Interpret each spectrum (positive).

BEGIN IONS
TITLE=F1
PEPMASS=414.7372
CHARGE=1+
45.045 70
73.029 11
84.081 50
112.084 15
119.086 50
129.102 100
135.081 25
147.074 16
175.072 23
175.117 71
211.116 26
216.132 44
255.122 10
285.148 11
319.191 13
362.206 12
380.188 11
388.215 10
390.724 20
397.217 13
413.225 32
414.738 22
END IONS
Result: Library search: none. No formula scored well. Fragments with one fitting formula: 135.081 C9H11O+, 119.086 C9H11+, 84.081 C5H10N+, 73.029 C3H5O2+. Possible markers: 84.081 (lysine or pipecolate immonium).

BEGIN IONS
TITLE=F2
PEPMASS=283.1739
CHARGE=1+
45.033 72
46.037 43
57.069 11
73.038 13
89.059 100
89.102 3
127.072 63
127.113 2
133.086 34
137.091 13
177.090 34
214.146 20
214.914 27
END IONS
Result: Tentatively Hexaethylene glycol, OCCOCCOCCOCCOCCOCCO or a related isomer (C12H26O7, [M+H]+).

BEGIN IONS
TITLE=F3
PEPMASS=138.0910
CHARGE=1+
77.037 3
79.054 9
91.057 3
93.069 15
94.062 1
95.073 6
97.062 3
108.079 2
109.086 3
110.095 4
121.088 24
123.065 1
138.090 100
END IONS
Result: C8H12NO+; most likely C8H11NO as [M+H]+. No structure assigned. Estimated probability 0.71.
Annotated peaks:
  138.090 = C8H12NO+ precursor
  121.088 = C8H11N+•
  93.069 = C7H9+ (CH3NO lost)
  79.054 = C6H7+ (C2H5NO lost)
Possible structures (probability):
  2,4,6-Trimethylpyridine 1-oxide, Cc1cc(C)[n+]([O-])c(C)c1 as [M+H]+ 0.25
  1-hydroxy-2,4,5-trimethylpyridin-1-ium, Cc1cc(C)[n+](O)cc1C as [M]+ 0.13
  1-hydroxy-2,3,6-trimethylpyridin-1-ium, Cc1ccc(C)[n+](O)c1C as [M]+ 0.09
  1-hydroxy-2,3,4-trimethylpyridin-1-ium, Cc1cc[n+](O)c(C)c1C as [M]+ 0.07
  2,3,5-trimethyl-1-oxidopyridin-1-ium, Cc1cc(C)c(C)[n+]([O-])c1 as [M+H]+ 0.04
  something else 0.42

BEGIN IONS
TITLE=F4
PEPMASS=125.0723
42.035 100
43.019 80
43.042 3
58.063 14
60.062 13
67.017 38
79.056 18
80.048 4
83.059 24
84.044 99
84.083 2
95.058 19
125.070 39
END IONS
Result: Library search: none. No formula scored well. Fragments with one fitting formula: 84.044 C4H6NO+, 43.019 C2H3O+. Possible markers: 84.044 (glutamate or glutamine fragment).

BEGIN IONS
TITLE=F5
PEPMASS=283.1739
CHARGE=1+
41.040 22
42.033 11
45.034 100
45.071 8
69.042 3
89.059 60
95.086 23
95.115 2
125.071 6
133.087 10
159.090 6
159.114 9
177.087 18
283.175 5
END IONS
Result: [M+H]+ of C12H26O7; best candidate, uncertain: Hexaethylene glycol, OCCOCCOCCOCCOCCOCCO. This spectrum alone may not be enough to confirm it. Estimated probability 0.66.
Annotated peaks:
  283.175 = C12H27O7+ precursor
  95.086 = C7H11+
  89.059 = C4H9O2+
  45.034 = C2H5O+
Possible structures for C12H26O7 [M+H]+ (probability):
  Hexaethylene glycol, OCCOCCOCCOCCOCCOCCO 0.66
  something else 0.34

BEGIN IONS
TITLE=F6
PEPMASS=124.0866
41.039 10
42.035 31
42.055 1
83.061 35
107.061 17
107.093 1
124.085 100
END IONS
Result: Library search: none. No formula scored well. Losses from the precursor: NH3 to 107.061. Fragments with one fitting formula: 107.061 C6H7N2+, 83.061 C4H7N2+, 41.039 C3H5+.

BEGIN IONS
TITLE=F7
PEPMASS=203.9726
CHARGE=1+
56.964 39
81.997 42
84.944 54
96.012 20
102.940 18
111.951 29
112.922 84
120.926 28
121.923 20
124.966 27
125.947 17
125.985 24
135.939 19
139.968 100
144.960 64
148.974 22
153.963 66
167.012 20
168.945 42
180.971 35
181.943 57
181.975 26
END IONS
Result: Reads as inorganic or metal-containing ion. Estimated probability 0.65.

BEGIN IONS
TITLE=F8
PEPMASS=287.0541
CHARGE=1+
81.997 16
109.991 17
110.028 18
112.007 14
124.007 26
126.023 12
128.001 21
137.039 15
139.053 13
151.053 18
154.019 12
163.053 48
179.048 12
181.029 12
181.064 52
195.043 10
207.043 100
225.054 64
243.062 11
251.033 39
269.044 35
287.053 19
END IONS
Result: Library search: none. No formula scored well. Losses from the precursor: H2O to 269.044, 2 H2O to 251.033.

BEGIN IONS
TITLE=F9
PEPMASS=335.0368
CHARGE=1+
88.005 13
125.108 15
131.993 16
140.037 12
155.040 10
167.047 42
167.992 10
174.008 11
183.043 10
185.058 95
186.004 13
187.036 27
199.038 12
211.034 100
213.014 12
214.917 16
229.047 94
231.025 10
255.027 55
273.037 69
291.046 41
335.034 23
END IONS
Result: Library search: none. No formula scored well. Fragments with one fitting formula: 125.108 C7H13N2+.

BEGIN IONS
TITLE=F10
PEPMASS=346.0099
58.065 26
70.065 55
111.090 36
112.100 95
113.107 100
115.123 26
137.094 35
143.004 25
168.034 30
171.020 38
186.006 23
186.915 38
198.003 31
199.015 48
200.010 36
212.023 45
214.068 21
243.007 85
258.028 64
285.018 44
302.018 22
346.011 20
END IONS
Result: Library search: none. No formula scored well. Fragments with one fitting formula: 115.123 C6H15N2+, 113.107 C6H13N2+, 70.065 C4H8N+, 58.065 C3H8N+. Possible markers: 70.065 (proline immonium).

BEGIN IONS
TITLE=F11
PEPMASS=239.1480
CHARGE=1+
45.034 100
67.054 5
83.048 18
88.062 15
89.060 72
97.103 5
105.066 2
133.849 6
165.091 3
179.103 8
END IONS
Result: Likely pentaethylene glycol, OCCOCCOCCOCCOCCO (C10H22O6, [M+H]+). Likely class: Organooxygen compounds. Estimated probability 0.79.
Annotated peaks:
  89.060 = C4H9O2+ (*CCOCCO)
  67.054 = C5H7+
  45.034 = C2H5O+
Possible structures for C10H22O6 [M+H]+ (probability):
  pentaethylene glycol, OCCOCCOCCOCCOCCO 0.79
  something else 0.21

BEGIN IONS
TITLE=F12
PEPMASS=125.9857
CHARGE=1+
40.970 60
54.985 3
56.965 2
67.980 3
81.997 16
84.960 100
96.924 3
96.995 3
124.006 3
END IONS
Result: Reads as inorganic or metal-containing ion. Estimated probability 0.80.

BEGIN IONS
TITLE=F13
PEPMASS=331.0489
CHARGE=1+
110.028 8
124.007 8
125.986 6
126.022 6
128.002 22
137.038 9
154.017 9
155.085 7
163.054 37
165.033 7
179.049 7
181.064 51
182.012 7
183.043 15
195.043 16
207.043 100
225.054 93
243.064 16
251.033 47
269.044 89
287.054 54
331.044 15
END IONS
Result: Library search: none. Formula candidates: C14H11N4O4S+ (92% of fragment height). Fragments with one fitting formula: 155.085 C12H11+.

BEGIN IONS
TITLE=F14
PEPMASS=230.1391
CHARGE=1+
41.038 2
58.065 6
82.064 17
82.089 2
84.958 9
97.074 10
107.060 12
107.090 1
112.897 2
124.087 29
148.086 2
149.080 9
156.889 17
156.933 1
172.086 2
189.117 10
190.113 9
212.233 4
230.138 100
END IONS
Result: Tentative composition C12H16N5+. This spectrum alone may not be enough to confirm it.

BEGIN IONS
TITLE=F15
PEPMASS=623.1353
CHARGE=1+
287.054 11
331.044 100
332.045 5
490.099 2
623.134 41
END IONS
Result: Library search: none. Formula candidates: C29H28NaO14+ (90% of fragment height).

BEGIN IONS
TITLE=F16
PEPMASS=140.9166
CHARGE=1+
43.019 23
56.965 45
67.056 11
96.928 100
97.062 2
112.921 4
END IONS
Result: Reads as inorganic or metal-containing ion. Estimated probability 0.80.

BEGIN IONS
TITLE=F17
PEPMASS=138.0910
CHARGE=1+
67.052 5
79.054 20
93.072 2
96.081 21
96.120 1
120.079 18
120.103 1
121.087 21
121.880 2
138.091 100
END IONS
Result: Tentative composition C8H12NO+. This spectrum alone may not be enough to confirm it.

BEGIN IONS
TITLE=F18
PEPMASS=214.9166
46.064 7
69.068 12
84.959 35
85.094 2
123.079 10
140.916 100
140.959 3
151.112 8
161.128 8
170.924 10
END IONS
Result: Reads as inorganic or metal-containing ion. Estimated probability 0.80.

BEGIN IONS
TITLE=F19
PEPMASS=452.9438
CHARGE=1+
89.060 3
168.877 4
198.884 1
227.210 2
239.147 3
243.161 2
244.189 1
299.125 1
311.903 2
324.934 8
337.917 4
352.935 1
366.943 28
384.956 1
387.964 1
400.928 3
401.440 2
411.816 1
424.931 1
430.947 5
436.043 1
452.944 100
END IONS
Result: Reads as inorganic or metal-containing ion. Estimated probability 0.65.

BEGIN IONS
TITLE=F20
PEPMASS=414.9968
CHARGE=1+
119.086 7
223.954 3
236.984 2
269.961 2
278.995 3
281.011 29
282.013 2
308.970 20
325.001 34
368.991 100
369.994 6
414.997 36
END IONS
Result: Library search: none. No formula scored well. Losses from the precursor: CH2O2 to 368.991. Fragments with one fitting formula: 119.086 C9H11+.

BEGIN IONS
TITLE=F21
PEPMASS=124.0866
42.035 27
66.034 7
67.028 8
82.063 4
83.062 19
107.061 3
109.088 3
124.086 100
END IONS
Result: Tentative composition C6H10N3+. This spectrum alone may not be enough to confirm it. Estimated probability 0.84.
Annotated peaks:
  124.086 = C6H10N3+ precursor
  107.061 = C6H7N2+ (NH3 lost)
  66.034 = C4H4N+ (C2H6N2 lost)
  42.035 = C2H4N+ (C4H6N2 lost)

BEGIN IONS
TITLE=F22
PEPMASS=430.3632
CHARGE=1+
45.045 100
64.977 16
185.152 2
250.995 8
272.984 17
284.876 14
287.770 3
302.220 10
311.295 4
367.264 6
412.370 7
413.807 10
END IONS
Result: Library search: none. Formula candidates: C23H48N3O4+ (41% of fragment height).

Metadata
Source: Homo sapiens
Mass spectrometer: 6545 Q-TOF LC/MS
Data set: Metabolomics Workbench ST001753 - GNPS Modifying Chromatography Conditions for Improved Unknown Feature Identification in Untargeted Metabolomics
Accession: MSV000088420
